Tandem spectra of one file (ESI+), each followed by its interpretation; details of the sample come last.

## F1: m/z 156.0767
[56.0498, 14] <C3H6N+>, [58.0654, 12] <C3H8N+>, [68.0496, 9] <C4H6N+>, [69.0449, 42] <C3H5N2+>, [70.0653, 18] <C4H8N+>,
[72.0809, 14] <C4H10N+>, [81.0449, 19] <C4H5N2+ (*Cc1c[nH]cn1)>, [82.0652, 10] <C5H8N+>, [84.0809, 12] <C5H10N+>, [86.0964, 13],
[97.0761, 16] <C5H9N2+>, [98.0476, 12], [98.0965, 19], [110.0713, 100] <C5H8N3+ histidine immonium>, [110.0965, 15],
[114.0663, 35] <C4H8N3O+>, [139.0741, 11] <C6H9N3O+•>, [156.0777, 26] <C6H10N3O2+ precursor>
Assignment: [M+H]+ of C6H9N3O2, probably histidine, NC(Cc1c[nH]cn1)C(=O)O. Estimated probability 0.72. Eluted at 331 s.
Possible structures for C6H9N3O2 [M+H]+ (probability): histidine, NC(Cc1c[nH]cn1)C(=O)O: 0.72; not listed: 0.28

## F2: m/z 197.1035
[56.0498, 34] <C3H6N+>, [59.0606, 32] <C2H7N2+>, [67.0544, 43] <C5H7+>, [70.0652, 71] <C4H8N+>, [72.0809, 49] <C4H10N+>,
[81.0698, 39] <C6H9+>, [84.0445, 36] <C4H6NO+>, [84.0807, 31] <C5H10N+>, [86.0963, 30] <C5H12N+>, [98.0600, 30] <C5H8NO+>,
[110.0713, 98] <C5H8N3+>, [111.0916, 30] <C6H11N2+>, [113.0823, 75] <C4H9N4+>, [137.0821, 64] <C6H9N4+>, [151.0975, 100] <C7H11N4+>,
[155.0928, 54] <C6H11N4O+>, [179.0932, 62] <C8H11N4O+>, [197.1052, 45] <C8H13N4O2+ precursor>
Assignment: Tentative composition C8H13N4O2+. Estimated probability 0.77. Eluted at 332 s.

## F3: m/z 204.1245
[56.0499, 10] <C3H6N+>, [68.0495, 10] <C4H6N+>, [81.0446, 11] <C4H5N2+>, [84.0444, 20], [85.0284, 58],
[95.0605, 14] <C5H7N2+>, [110.0714, 10] <C5H8N3+>, [122.0713, 28] <C6H8N3+>, [126.0549, 23], [136.0867, 17] <C7H10N3+>,
[138.0551, 31], [144.0656, 14], [161.0822, 15] <C8H9N4+>, [162.1030, 10] <C9H12N3+>, [163.0977, 39] <C8H11N4+>,
[164.1058, 13] <C8H12N4+•>, [187.0981, 16] <C10H11N4+>, [204.1246, 100] <C10H14N5+ precursor>
Assignment: Tentative composition C10H14N5+. Estimated probability 0.80. Eluted at 332 s.

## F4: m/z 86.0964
[53.0026, 2], [55.0182, 1], [55.0545, 2] <C4H7+>, [56.0497, 2] <C3H6N+>, [57.0576, 4],
[58.0654, 11] <C3H8N+>, [59.0687, 1], [68.0495, 2], [69.0336, 6], [69.0574, 2],
[69.0700, 19] <C5H9+>, [70.0651, 1] <C4H8N+>, [71.0605, 1], [71.0730, 4], [86.0964, 100] <C5H12N+ precursor>
Assignment: Ion C5H12N+, likely [M+H]+ of C5H11N; structure open. Likely class: Organonitrogen compounds. Estimated probability 0.79. Eluted at 333 s.

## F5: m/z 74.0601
[56.0498, 43] <C3H6N+>, [57.0338, 8] <C3H5O+>, [57.0702, 2], [74.0601, 100] <C3H8NO+ precursor>
Assignment: Tentatively Aminoacetone, CC(=O)CN (C3H7NO, [M+H]+). Estimated probability 0.52. Eluted at 335 s.
Possible structures for C3H7NO [M+H]+ (probability): Aminoacetone, CC(=O)CN: 0.52; not listed: 0.48

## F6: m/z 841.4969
[67.0544, 28] <C5H7+>, [69.0700, 12] <C5H9+>, [79.0543, 20] <C6H7+>, [81.0699, 25] <C6H9+>, [91.0542, 22] <C7H7+>,
[93.0699, 15] <C7H9+>, [95.0856, 17] <C7H11+>, [105.0700, 11] <C8H9+>, [119.0856, 7] <C9H11+>, [120.9662, 23],
[184.0734, 13] <C9H12O4+•>, [195.0030, 7] <C3H9NaO6P+>, [337.2737, 14] <C21H37O3+>, [385.2733, 8] <C25H37O3+>, [407.2554, 17],
[457.2327, 62] <C21H39NaO7P+>, [505.2325, 100] <C25H39NaO7P+>, [656.5690, 10]
Assignment: Ion C46H75NaO10P+, likely [M+Na]+ of C46H75O10P; structure open. Estimated probability 0.86. Eluted at 336 s.

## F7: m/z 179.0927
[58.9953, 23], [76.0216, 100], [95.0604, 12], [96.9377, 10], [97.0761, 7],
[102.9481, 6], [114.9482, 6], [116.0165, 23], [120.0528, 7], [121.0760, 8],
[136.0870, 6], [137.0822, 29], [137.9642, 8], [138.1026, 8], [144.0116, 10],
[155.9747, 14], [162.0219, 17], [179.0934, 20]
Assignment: Composition C8H11N4O+; not identified further. A better scan would help confirm this. Much of the strong signal is not assigned to this ion. Eluted at 336 s.

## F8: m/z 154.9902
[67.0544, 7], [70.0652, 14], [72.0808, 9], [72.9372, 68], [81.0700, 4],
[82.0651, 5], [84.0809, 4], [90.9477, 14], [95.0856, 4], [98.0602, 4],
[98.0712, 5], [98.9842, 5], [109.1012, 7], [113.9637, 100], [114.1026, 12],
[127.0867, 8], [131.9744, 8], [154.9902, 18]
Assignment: Reads as iron adduct ion (FeC4H7N2O+). Estimated probability 0.90. Eluted at 338 s.

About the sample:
Organism or sample type: Mus musculus
Instrument: Q Exactive
Preparation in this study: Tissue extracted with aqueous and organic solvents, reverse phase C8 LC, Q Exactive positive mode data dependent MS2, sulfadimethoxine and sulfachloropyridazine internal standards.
Setting: jejunum
Material: small intestine tissue
Treatment: Trypanosoma cruzi infection
Distance from anus: 25 cm
Time: 89 days post infection
Method: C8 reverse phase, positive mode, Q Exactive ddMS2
Health: Chagas disease
Study: Mice GIMap Small-Intestine Positive
Repository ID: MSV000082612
